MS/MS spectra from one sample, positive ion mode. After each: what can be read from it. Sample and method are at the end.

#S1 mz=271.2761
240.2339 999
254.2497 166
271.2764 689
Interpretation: Tentatively N-[3-(methylamino)propyl]dodecanamide, CCCCCCCCCCCC(=O)NCCCNC or a related isomer (C16H34N2O, [M+H]+). Estimated probability 0.67. It comes off at 359 s.
Candidates for C16H34N2O [M+H]+, with the chance of each: N-[3-(methylamino)propyl]dodecanamide, CCCCCCCCCCCC(=O)NCCCNC (0.67) | not listed (0.33)
Peaks: 240.2339 C15H30NO+ (loss of CH5N) | 254.2497 C16H32NO+ (loss of NH3) | 271.2764 C16H35N2O+ precursor

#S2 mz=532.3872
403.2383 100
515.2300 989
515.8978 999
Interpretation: Ion formula C28H54NO8+; adduct and structure open. A better scan would help confirm this. Some main peaks are unassigned, so the spectrum may be mixed. It comes off at 363 s.

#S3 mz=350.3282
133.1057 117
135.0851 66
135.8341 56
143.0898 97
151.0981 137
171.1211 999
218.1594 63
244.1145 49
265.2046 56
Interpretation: Ion formula probably C19H44NO4+. This ion alone may not settle the call. Some main peaks are unassigned, so the spectrum may be mixed. It comes off at 370 s.

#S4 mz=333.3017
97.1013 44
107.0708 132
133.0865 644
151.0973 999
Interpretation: Tentatively 2-[2-(2-tridecoxyethoxy)ethoxy]ethanol, CCCCCCCCCCCCCOCCOCCOCCO or a related isomer (C19H40O4, [M+H]+). Estimated probability 0.51. It comes off at 371 s.
Candidates for C19H40O4 [M+H]+, with the chance of each: 2-[2-(2-tridecoxyethoxy)ethoxy]ethanol, CCCCCCCCCCCCCOCCOCCOCCO (0.34) | 2-[2-[2-(11-methyldodecoxy)ethoxy]ethoxy]ethanol, CC(C)CCCCCCCCCCOCCOCCOCCO (0.08) | not listed (0.58)
Peaks: 97.1013 C7H13+ | 107.0708 C4H11O3+ | 151.0973 C6H15O4+ (loss of C13H26)

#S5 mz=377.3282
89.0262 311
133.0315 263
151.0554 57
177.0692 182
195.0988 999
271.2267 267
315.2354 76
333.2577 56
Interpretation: Ion formula C21H45O5+; adduct and structure open. A better scan would help confirm this. Some main peaks are unassigned, so the spectrum may be mixed. It comes off at 374 s.

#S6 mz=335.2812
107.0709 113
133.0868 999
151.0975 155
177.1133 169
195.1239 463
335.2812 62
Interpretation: Tentatively 2-[2-[2-(2-decoxyethoxy)ethoxy]ethoxy]ethanol, CCCCCCCCCCOCCOCCOCCOCCO or a related isomer (C18H38O5, [M+H]+). Estimated probability 0.63. It comes off at 388 s.
Candidates for C18H38O5 [M+H]+, with the chance of each: 2-[2-[2-(2-decoxyethoxy)ethoxy]ethoxy]ethanol, CCCCCCCCCCOCCOCCOCCOCCO (0.63) | 2-[2-[2-[2-(8-methylnonoxy)ethoxy]ethoxy]ethoxy]ethanol, CC(C)CCCCCCCOCCOCCOCCOCCO (0.05) | not listed (0.32)
Peaks: 107.0709 C4H11O3+ | 151.0975 C6H15O4+ (loss of C12H24O) | 195.1239 C8H19O5+ (loss of C10H20) | 335.2812 C18H39O5+ precursor

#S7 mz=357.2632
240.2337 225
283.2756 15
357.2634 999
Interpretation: Ion formula C18H38NaO5+; adduct and structure open. This ion alone may not settle the call. It comes off at 390 s.

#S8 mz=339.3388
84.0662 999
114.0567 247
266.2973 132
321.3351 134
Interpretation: Ion formula probably C21H43N2O+. A better scan would help confirm this. Some main peaks are unassigned, so the spectrum may be mixed. It comes off at 421 s.

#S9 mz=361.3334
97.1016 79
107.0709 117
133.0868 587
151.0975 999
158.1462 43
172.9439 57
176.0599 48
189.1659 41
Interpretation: Tentatively 2-[2-(2-pentadecoxyethoxy)ethoxy]ethanol, CCCCCCCCCCCCCCCOCCOCCOCCO or a related isomer (C21H44O4, [M+H]+). Estimated probability 0.52. It comes off at 425 s.
Candidates for C21H44O4 [M+H]+, with the chance of each: 2-[2-(2-pentadecoxyethoxy)ethoxy]ethanol, CCCCCCCCCCCCCCCOCCOCCOCCO (0.40) | not listed (0.60)
Peaks: 97.1016 C7H13+ | 107.0709 C4H11O3+ | 151.0975 C6H15O4+ | 189.1659 C14H21+ (loss of C7H24O4)

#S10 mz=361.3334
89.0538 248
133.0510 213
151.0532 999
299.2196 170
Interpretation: Ion formula C21H45O4+; adduct and structure open. A better scan would help confirm this. It comes off at 425 s.

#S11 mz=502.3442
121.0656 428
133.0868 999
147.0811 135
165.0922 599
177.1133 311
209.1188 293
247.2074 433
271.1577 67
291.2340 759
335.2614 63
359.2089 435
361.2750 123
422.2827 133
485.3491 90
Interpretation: Low-mass fragments fit 165.0922 C10H13O2+, 133.0868 C6H13O3+, 121.0656 C8H9O+. It comes off at 426 s.

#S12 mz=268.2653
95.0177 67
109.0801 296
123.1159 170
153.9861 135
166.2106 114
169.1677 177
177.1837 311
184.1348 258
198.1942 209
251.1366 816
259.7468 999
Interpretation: Ion formula probably C17H34NO+. A better scan would help confirm this. Some main peaks are unassigned, so the spectrum may be mixed. It comes off at 431 s.

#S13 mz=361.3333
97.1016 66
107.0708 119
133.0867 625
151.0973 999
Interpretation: Tentatively 2-[2-(2-pentadecoxyethoxy)ethoxy]ethanol, CCCCCCCCCCCCCCCOCCOCCOCCO or a related isomer (C21H44O4, [M+H]+). Estimated probability 0.52. It comes off at 435 s.
Candidates for C21H44O4 [M+H]+, with the chance of each: 2-[2-(2-pentadecoxyethoxy)ethoxy]ethanol, CCCCCCCCCCCCCCCOCCOCCOCCO (0.40) | not listed (0.60)
Peaks: 97.1016 C7H13+ | 107.0708 C4H11O3+ | 151.0973 C6H15O4+

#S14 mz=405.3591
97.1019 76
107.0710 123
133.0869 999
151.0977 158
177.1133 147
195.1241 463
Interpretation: C23H49O5+; most likely C23H48O5 as [M+H]+. No structure assigned. Estimated probability 0.99. It comes off at 440 s.
Candidates for C23H48O5 [M+H]+, with the chance of each: 2-[2-[2-(2-pentadecoxyethoxy)ethoxy]ethoxy]ethanol, CCCCCCCCCCCCCCCOCCOCCOCCOCCO (0.30) | not listed (0.70)
Peaks: 97.1019 C7H13+ | 107.0710 C4H11O3+ | 151.0977 C6H15O4+ | 195.1241 C8H19O5+

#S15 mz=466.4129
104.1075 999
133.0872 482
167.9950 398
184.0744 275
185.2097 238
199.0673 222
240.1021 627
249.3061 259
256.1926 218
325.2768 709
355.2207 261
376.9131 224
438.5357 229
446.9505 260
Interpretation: Ion formula C25H56NO6+; adduct and structure open. A better scan would help confirm this. It comes off at 447 s.

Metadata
Source: Homo sapiens
MS platform: LTQ Orbitrap Velos
Preparation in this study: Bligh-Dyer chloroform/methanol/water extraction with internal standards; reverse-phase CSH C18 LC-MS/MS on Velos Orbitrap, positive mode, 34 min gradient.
Time: 48 h
Strain: HEK293T
Treatment: viral protein NSP4 plasmid
Material: cells
Study: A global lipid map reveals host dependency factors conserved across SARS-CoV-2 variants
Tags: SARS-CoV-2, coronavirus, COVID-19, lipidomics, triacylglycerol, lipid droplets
